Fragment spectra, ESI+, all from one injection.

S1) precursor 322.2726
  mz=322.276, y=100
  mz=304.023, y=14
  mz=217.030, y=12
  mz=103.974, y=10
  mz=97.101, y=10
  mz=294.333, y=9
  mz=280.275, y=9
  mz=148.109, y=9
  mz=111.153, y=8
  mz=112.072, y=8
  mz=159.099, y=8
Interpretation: Best ion formula, uncertain: C20H36NO2+. Elutes at 21.7 min.

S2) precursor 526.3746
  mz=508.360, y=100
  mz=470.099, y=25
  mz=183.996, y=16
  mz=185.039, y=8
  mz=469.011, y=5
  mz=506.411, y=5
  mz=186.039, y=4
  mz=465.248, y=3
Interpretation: Composition C26H55NO7P+; not identified further. What was isolated is the M+2 isotope of that ion. Elutes at 22.8 min.

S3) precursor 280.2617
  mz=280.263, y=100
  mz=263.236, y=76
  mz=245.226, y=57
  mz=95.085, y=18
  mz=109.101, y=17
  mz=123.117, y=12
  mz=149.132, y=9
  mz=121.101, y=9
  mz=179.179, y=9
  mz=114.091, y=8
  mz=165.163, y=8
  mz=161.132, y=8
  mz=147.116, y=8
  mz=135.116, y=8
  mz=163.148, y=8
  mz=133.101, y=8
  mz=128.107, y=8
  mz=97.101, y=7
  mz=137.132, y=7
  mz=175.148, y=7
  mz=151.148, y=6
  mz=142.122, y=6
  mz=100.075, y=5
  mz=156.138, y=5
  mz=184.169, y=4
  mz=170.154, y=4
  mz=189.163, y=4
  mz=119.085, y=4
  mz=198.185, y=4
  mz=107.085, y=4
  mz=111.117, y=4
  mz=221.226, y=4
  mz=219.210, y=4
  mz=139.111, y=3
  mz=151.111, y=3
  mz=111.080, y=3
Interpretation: Probably FA 18:2 amide, C18H33NO, as [M+H]+. Elutes at 22.5 min.
Peak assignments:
- 95.085 C7H11+
- 97.101 C7H13+
- 100.075 C5H10NO+
- 107.085 C8H11+
- 109.101 C8H13+
- 111.117 C8H15+
- 114.091 C6H12NO+
- 119.085 C9H11+
- 121.101 C9H13+
- 123.117 C9H15+
- 128.107 C7H14NO+
- 133.101 C10H13+
- 135.116 C10H15+
- 137.132 C10H17+
- 139.111 C9H15O+
- 142.122 C8H16NO+
- 147.116 C11H15+
- 149.132 C11H17+
- 151.148 C11H19+
- 156.138 C9H18NO+
- 163.148 C12H19+
- 165.163 C12H21+
- 170.154 C10H20NO+
- 179.179 C13H23+
- 184.169 C11H22NO+ (loss of C7H12)
- 198.185 C12H24NO+ (loss of C6H10)
- 219.210 C16H27+ (loss of C2H7NO)
- 221.226 C16H29+ (loss of C2H5NO)
- 245.226 C18H29+ (loss of H2O + NH3)
- 263.236 C18H31O+ (loss of NH3)
- 280.263 C18H34NO+ precursor

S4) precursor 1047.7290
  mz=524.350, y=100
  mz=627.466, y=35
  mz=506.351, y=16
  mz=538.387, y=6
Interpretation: Composition C52H109N2O14P2+; not identified further. This scan alone may not settle the call. Some main peaks are unassigned, so the spectrum may be mixed. Elutes at 23.1 min.

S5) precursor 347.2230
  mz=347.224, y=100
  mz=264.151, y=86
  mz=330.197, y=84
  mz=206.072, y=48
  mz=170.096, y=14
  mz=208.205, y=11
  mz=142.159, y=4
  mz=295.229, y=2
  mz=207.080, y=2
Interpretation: Best ion formula, uncertain: C21H32ClN2+. Elutes at 21.7 min.
Peak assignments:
- 142.159 C9H20N+
- 170.096 C12H12N+
- 206.072 C12H13ClN+
- 208.205 C14H26N+
- 264.151 C16H23ClN+ (loss of C5H9N)
- 330.197 C21H29ClN+ (loss of NH3)
- 347.224 C21H32ClN2+ precursor

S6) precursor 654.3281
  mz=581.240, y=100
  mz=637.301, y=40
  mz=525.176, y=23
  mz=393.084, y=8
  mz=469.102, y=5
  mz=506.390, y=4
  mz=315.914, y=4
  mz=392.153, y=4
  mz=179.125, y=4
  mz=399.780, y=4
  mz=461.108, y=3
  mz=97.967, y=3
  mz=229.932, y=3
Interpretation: Best ion formula, uncertain: C33H54NO8P2+. Elutes at 22.1 min.
Candidates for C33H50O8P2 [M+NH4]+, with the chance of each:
- CC(C)(C)c1ccc(OP2(=O)OCC3(CO2)COP(=O)(Oc2ccc(C(C)(C)C)cc2C(C)(C)C)OC3)c(C(C)(C)C)c1, p=0.33
- not listed, p=0.67
Peak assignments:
- 393.084 C15H23O8P2+
- 525.176 C25H35O8P2+
- 581.240 C29H43O8P2+ (loss of C4H11N)
- 637.301 C33H51O8P2+ (loss of NH3)

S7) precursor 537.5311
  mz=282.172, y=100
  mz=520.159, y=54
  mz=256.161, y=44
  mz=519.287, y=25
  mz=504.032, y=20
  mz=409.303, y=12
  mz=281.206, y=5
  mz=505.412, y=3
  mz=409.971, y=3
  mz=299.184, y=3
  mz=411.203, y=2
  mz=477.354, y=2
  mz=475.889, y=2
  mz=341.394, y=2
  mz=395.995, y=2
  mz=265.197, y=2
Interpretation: Best ion formula, uncertain: C34H69N2O2+. This scan alone may not settle the call. Some main peaks are unassigned, so the spectrum may be mixed. Elutes at 23.3 min.

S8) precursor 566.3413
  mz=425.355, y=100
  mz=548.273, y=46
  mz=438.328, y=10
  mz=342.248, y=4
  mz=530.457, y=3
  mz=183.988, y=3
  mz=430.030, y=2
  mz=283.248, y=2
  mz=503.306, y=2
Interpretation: Composition C27H53NO9P+; not identified further. Class: Glycerophospholipids. This scan alone may not settle the call. Elutes at 23.2 min.

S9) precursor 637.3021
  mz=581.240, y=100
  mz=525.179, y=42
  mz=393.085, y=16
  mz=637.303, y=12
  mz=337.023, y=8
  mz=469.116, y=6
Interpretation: Formula candidates: C27H50NaO15+ (score 0.37, explains 100%). Losses from the precursor: C4H8 to 581.240. Elutes at 22.1 min.

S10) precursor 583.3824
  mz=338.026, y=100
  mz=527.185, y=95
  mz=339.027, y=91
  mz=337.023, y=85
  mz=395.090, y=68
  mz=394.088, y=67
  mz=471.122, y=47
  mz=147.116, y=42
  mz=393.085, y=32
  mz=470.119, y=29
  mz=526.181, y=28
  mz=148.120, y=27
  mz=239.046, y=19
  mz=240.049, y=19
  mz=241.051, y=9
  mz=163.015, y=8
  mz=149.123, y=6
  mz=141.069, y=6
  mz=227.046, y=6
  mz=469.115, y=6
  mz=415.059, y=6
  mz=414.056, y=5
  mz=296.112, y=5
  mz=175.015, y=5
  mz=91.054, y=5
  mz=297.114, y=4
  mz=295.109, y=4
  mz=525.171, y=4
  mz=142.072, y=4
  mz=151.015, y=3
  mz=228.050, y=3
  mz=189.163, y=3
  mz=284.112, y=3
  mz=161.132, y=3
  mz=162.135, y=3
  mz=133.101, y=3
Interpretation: By mass alone: 147.116 C11H15+, 141.069 C11H9+. Elutes at 22.3 min.

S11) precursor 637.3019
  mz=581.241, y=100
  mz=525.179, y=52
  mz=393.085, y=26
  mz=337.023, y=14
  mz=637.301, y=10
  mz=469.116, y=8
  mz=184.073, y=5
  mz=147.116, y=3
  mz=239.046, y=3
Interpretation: Formula candidates: C27H50NaO15+ (score 0.37, explains 100%). Losses from the precursor: C4H8 to 581.241. Elutes at 23.1 min.

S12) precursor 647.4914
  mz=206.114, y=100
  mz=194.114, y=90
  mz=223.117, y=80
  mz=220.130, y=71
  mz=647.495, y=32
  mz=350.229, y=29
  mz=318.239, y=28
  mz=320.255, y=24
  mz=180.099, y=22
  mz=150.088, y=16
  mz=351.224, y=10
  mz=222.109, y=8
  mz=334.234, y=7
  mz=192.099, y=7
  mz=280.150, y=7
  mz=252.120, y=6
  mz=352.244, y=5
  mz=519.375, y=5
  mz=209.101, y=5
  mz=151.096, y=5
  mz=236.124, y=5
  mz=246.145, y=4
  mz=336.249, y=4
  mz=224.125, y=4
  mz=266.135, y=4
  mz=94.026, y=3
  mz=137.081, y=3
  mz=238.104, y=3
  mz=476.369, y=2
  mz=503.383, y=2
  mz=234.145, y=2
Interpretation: Best ion formula, uncertain: C36H68N2NaO6+. Elutes at 23.2 min.
Peak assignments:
- 150.088 C7H13NNaO+
- 151.096 C6H15O4+
- 180.099 C8H15NNaO2+
- 192.099 C9H15NNaO2+
- 194.114 C9H17NNaO2+
- 206.114 C10H17NNaO2+
- 209.101 C8H17O6+
- 220.130 C11H19NNaO2+
- 222.109 C10H17NNaO3+
- 223.117 C9H19O6+
- 236.124 C11H19NNaO3+
- 246.145 C13H21NNaO2+
- 252.120 C11H19NNaO4+
- 280.150 C13H23NNaO4+
- 318.239 C18H33NNaO2+
- 320.255 C18H35NNaO2+
- 334.234 C18H33NNaO3+
- 336.249 C18H35NNaO3+
- 350.229 C18H33NNaO4+
- 351.224 C17H32N2NaO4+
- 352.244 C18H35NNaO4+
- 519.375 C28H52N2NaO5+
- 647.495 C36H68N2NaO6+ precursor

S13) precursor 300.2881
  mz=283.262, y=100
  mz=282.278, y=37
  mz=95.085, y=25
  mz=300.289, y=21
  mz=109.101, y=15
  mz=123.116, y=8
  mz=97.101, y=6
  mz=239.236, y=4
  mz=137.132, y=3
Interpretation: Likely Palmitoylethanolamide, CCCCCCCCCCCCCCCC(=O)NCCO or a close isomer (C18H37NO2, [M+H]+). Class: Organonitrogen compounds. Elutes at 22.4 min.
Candidates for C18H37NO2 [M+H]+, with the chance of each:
- Palmitoylethanolamide, CCCCCCCCCCCCCCCC(=O)NCCO, p=0.75
- 2-aminoethyl hexadecanoate, CCCCCCCCCCCCCCCC(=O)OCCN, p=0.04
- not listed, p=0.21
Peak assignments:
- 95.085 C7H11+
- 97.101 C7H13+
- 109.101 C8H13+
- 123.116 C9H15+
- 239.236 C16H31O+ (loss of C2H7NO)
- 282.278 C18H36NO+ (loss of H2O)
- 283.262 C18H35O2+ (loss of NH3)
- 300.289 C18H38NO2+ precursor

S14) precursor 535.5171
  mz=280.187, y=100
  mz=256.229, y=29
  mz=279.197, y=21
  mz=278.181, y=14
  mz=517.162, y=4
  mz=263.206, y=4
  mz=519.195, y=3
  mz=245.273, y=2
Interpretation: Composition C34H67N2O2+; not identified further. This scan alone may not settle the call. Some main peaks are unassigned, so the spectrum may be mixed. Elutes at 23.1 min.

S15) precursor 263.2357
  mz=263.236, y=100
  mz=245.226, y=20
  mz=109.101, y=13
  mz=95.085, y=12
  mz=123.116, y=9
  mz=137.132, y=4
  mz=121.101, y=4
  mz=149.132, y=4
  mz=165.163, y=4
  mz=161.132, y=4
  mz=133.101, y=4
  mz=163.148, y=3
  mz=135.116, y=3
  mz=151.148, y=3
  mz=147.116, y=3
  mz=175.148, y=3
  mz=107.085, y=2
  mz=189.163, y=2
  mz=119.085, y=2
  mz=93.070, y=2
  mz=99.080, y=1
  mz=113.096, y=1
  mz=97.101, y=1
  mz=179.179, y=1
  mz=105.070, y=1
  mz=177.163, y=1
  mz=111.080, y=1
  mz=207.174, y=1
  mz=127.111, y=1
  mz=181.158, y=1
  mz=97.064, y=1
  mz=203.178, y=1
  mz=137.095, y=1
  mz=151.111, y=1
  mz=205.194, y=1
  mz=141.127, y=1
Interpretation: Probably FA 18:2, C18H32O2, as [M+H-H2O]+. Elutes at 21.9 min.
Peak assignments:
- 93.070 C7H9+
- 95.085 C7H11+
- 97.101 C7H13+
- 99.080 C6H11O+
- 105.070 C8H9+
- 107.085 C8H11+
- 109.101 C8H13+
- 111.080 C7H11O+
- 113.096 C7H13O+
- 119.085 C9H11+
- 121.101 C9H13+
- 123.116 C9H15+
- 127.111 C8H15O+
- 133.101 C10H13+
- 135.116 C10H15+
- 137.132 C10H17+
- 147.116 C11H15+
- 149.132 C11H17+
- 151.148 C11H19+
- 161.132 C12H17+
- 163.148 C12H19+
- 165.163 C12H21+ (loss of C6H10O)
- 175.148 C13H19+ (loss of C5H12O)
- 177.163 C13H21+ (loss of C5H10O)
- 179.179 C13H23+ (loss of C5H8O)
- 189.163 C14H21+ (loss of C4H10O)
- 207.174 C14H23O+ (loss of C4H8)
- 245.226 C18H29+ (loss of H2O)
- 263.236 C18H31O+ precursor

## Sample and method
Sample origin: Mus musculus
Instrument: LTQ Orbitrap Velos
Strain: C57BL/6J
Material: brain cortex
Method: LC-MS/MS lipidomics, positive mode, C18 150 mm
Time: 4 days
Extract: MPLEx chloroform/methanol, lipid phase
Treatment: wild-type West Nile virus
Study: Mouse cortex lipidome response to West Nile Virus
